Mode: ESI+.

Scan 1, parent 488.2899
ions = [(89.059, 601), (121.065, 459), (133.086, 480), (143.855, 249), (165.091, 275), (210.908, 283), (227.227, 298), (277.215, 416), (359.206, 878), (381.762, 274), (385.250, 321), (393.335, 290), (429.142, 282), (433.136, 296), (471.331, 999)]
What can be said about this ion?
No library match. No confident formula. By mass alone: 165.091 C10H13O2+, 133.086 C6H13O3+, 121.065 C8H9O+, 89.059 C4H9O2+. Elutes at 157 s. Energy setting: 35.

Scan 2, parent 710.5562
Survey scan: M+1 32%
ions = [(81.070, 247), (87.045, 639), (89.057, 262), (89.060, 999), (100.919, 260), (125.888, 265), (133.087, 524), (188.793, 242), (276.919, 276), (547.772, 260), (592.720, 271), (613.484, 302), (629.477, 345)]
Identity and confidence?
Peaks explained: 629.477 C39H65O6+, 87.045 C4H7O2+. Ion formula probably C41H76NO8+. Elutes at 158 s. Energy setting: 35.

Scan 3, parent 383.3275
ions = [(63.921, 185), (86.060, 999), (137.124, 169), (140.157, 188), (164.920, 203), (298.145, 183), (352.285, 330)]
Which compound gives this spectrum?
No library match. No confident formula. Mass differences fit CH5N to 352.285. By mass alone: 86.060 C4H8NO+. Elutes at 159 s. Energy setting: 35.

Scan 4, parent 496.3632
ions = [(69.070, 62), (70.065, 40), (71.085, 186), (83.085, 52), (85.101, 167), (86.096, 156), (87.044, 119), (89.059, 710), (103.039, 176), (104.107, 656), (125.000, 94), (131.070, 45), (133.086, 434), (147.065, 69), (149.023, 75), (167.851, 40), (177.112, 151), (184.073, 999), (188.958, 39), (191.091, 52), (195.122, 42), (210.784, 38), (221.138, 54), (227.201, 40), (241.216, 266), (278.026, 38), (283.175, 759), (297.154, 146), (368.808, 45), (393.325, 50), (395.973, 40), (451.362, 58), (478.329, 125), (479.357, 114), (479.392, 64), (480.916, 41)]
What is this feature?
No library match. No confident formula. By mass alone: 133.086 C6H13O3+, 104.107 C5H14NO+, 103.039 C4H7O3+, 89.059 C4H9O2+, 87.044 C4H7O2+, 86.096 C5H12N+, 85.101 C6H13+, 71.085 C5H11+. The spectrum may be mixed. Elutes at 161 s. Energy setting: 35.

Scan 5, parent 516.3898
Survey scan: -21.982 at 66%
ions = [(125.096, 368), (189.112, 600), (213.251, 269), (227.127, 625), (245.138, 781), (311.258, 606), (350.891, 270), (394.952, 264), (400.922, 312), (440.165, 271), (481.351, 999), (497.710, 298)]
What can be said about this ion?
Ion formula probably C28H54NO7+. Elutes at 162 s. Energy setting: 35.

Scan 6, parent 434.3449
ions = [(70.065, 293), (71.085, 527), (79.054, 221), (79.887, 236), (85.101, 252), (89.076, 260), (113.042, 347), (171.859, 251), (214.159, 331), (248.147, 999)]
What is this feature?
Ion formula probably C27H48NOS+. Elutes at 164 s. Energy setting: 35.

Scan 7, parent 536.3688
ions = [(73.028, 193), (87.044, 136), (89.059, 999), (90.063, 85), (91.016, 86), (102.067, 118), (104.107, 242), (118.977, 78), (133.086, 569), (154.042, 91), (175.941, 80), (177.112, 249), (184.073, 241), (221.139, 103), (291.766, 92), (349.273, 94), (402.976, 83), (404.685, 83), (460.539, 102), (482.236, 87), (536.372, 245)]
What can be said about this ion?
Ion C27H55NO7P+, likely [M+H]+ of C27H54NO7P; structure open. A better scan would help confirm this. The spectrum may be mixed. Elutes at 164 s. Energy setting: 35.
Chance of each structure for C27H54NO7P [M+H]+: CCCCCCC1CC1CCCCCCCCCC(=O)OCC(O)COP(=O)([O-])OCC[N+](C)(C)C, p=15% | not listed, p=85%

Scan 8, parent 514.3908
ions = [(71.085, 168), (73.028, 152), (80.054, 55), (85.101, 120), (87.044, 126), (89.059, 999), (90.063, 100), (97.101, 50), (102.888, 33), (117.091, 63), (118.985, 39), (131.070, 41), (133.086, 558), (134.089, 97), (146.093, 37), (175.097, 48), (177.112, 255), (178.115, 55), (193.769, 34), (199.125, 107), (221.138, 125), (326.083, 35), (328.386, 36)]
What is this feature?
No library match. No confident formula. By mass alone: 133.086 C6H13O3+, 117.091 C6H13O2+, 97.101 C7H13+, 89.059 C4H9O2+, 87.044 C4H7O2+, 85.101 C6H13+, 73.028 C3H5O2+, 71.085 C5H11+. The spectrum may be mixed. Elutes at 165 s. Energy setting: 35.

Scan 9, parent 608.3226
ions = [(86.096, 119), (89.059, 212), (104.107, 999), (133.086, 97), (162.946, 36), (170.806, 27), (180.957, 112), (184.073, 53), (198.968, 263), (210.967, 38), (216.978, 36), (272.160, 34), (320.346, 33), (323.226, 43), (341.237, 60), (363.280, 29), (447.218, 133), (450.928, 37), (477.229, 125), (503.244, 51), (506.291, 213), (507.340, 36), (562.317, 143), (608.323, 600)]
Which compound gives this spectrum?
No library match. No confident formula. By mass alone: 133.086 C6H13O3+, 104.107 C5H14NO+, 89.059 C4H9O2+, 86.096 C5H12N+. The spectrum may be mixed. Elutes at 166 s. Energy setting: 35.

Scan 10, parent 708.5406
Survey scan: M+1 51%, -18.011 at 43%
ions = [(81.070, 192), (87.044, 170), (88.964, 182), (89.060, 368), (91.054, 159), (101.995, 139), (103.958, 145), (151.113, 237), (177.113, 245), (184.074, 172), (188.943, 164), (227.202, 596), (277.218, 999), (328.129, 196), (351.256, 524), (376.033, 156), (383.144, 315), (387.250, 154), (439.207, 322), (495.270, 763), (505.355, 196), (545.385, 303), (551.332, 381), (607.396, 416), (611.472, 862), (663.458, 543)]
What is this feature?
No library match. No confident formula. By mass alone: 91.054 C7H7+, 89.060 C4H9O2+, 87.044 C4H7O2+, 81.070 C6H9+. Elutes at 167 s. Energy setting: 35.

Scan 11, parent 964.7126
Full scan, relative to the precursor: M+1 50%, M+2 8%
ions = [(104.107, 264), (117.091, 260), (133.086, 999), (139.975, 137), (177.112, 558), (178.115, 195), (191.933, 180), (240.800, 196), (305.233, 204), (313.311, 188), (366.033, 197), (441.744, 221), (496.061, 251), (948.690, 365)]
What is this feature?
Ion formula C48H102NO17+; adduct and structure open. Class: Organooxygen compounds. A better scan would help confirm this. Elutes at 168 s. Energy setting: 35.

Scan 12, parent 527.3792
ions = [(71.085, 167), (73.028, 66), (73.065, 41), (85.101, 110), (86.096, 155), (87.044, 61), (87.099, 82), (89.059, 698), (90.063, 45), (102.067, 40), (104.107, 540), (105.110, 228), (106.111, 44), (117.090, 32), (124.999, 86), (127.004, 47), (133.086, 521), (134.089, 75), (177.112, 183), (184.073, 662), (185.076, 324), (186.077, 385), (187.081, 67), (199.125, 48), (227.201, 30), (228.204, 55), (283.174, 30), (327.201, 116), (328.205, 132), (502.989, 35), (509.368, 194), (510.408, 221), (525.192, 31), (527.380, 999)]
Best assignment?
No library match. No confident formula. By mass alone: 133.086 C6H13O3+, 104.107 C5H14NO+, 89.059 C4H9O2+, 87.044 C4H7O2+, 86.096 C5H12N+, 85.101 C6H13+, 73.028 C3H5O2+, 71.085 C5H11+. The spectrum may be mixed. Elutes at 168 s. Energy setting: 35.

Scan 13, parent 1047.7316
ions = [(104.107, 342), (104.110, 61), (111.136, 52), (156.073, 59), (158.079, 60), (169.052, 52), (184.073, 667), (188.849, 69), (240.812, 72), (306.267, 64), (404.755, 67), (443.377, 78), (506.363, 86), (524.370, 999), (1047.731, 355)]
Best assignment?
Ion formula C52H109N2O14P2+; adduct and structure open. Elutes at 169 s. Energy setting: 35.

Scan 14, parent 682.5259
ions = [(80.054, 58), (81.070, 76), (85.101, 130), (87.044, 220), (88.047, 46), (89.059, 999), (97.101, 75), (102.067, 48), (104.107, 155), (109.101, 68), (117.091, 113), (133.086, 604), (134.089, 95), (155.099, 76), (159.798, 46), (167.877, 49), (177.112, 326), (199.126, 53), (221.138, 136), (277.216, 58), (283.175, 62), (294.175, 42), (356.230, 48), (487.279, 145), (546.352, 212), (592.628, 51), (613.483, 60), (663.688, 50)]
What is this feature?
Ion C39H72NO8+, likely [M+NH4]+ of C39H68O8; structure open. This ion alone may not settle the call. The spectrum may be mixed. Elutes at 169 s. Energy setting: 35.

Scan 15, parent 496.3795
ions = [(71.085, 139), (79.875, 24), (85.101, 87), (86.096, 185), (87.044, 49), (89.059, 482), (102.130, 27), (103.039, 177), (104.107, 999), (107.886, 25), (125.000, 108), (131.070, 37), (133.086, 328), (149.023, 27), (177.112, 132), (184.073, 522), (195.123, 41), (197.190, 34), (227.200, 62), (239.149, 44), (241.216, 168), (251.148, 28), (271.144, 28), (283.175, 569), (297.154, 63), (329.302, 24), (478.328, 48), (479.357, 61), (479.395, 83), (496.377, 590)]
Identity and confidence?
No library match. No confident formula. By mass alone: 133.086 C6H13O3+, 104.107 C5H14NO+, 103.039 C4H7O3+, 89.059 C4H9O2+, 86.096 C5H12N+, 85.101 C6H13+, 71.085 C5H11+. The spectrum may be mixed. Elutes at 169 s. Energy setting: 35.

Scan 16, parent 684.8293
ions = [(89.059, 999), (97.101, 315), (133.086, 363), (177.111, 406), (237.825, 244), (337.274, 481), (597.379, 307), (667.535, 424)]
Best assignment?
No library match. No confident formula. By mass alone: 133.086 C6H13O3+, 97.101 C7H13+, 89.059 C4H9O2+. Elutes at 170 s. Energy setting: 35.

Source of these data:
Organism or sample type: Homo sapiens
Instrument: Obitrap ID-X Tribrid
Run details: method: reversed-phase C18, positive ESI, lipidomics; time: 2-10 days (fresh, pre-placement); decomposition stage: Fresh; material: tibial bone; clinical group: deceased body donor
Dataset: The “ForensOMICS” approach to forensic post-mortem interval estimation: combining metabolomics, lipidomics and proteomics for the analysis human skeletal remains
